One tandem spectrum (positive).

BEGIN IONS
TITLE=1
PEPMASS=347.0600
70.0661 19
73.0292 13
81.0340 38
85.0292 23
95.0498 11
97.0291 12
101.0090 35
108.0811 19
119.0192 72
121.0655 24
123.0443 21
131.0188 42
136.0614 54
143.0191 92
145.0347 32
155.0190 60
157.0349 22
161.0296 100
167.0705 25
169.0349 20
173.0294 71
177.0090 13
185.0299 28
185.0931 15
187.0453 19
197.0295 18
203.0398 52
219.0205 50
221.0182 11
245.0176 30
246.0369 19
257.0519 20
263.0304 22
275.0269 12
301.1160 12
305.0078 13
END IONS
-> Small ions: 123.0443 C7H7O2+, 121.0655 C8H9O+, 108.0811 C7H10N+, 97.0291 C5H5O2+, 95.0498 C6H7O+, 81.0340 C5H5O+. Energy setting: 27.5.

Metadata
Source given for the study: Leonurus japonicus
Acquired on: Q Exactive
Data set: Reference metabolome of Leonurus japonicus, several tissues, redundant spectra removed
